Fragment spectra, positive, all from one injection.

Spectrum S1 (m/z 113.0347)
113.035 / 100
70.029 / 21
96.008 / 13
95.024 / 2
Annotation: Likely Uracil, O=c1cc[nH]c(=O)[nH]1 (C4H4N2O2, [M+H]+). Likely class: Diazines. (p = 0.80). It comes off at 2.2 min.
Possible structures for C4H4N2O2 [M+H]+ (probability): Uracil, O=c1cc[nH]c(=O)[nH]1 0.80; something else 0.20
Peaks: 113.035 C4H5N2O2+ (precursor); 96.008 C4H2NO2+ (loss of NH3); 95.024 C4H3N2O+ (loss of H2O); 70.029 C3H4NO+ (loss of HNCO)

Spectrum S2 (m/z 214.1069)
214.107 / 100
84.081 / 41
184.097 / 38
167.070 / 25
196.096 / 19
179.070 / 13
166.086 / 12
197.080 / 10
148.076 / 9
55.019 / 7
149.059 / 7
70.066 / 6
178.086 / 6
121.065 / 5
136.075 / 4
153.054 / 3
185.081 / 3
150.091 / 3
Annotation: Likely formula C10H15NO4 ([M+H]+, ion C10H16NO4+). (p = 0.75). It comes off at 2.2 min.
Peaks: 214.107 C10H16NO4+ (precursor); 196.096 C10H14NO3+ (loss of H2O); 185.081 C9H13O4+ (loss of CH3N); 184.097 C9H14NO3+ (loss of CH2O); 179.070 C10H11O3+ (loss of H2O + NH3); 178.086 C10H12NO2+ (loss of 2 H2O); 167.070 C9H11O3+ (loss of CH5NO); 166.086 C9H12NO2+ (loss of CH4O2); 153.054 C8H9O3+ (loss of C2H7NO); 150.091 C9H12NO+ (loss of CH2O2 + H2O); 149.059 C9H9O2+ (loss of CH7NO2); 148.076 C9H10NO+ (loss of CH6O3); 136.075 C8H10NO+ (loss of C2H6O3); 121.065 C8H9O+ (loss of C2H7NO3); 84.081 C5H10N+ (loss of C5H6O4); 70.066 C4H8N+ (loss of C6H8O4); 55.019 C3H3O+ (loss of C7H13NO3)

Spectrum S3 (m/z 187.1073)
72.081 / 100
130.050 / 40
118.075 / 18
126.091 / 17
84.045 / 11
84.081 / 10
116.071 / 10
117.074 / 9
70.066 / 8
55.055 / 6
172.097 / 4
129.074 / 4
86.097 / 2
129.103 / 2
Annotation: Likely formula C8H14N2O3 ([M+H]+, ion C8H15N2O3+). (p = 0.78). It comes off at 2.1 min.
Peaks: 130.050 C5H8NO3+ (loss of C3H7N); 126.091 C7H12NO+ (loss of CH3NO2); 116.071 C5H10NO2+ (loss of C3H5NO); 84.081 C5H10N+ (loss of C3H5NO3); 84.045 C4H6NO+ (loss of C4H9NO2); 72.081 C4H10N+ (loss of C4H5NO3); 70.066 C4H8N+ (loss of C4H7NO3); 55.055 C4H7+ (loss of C4H8N2O3)

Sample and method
Instrument: Q Exactive
Run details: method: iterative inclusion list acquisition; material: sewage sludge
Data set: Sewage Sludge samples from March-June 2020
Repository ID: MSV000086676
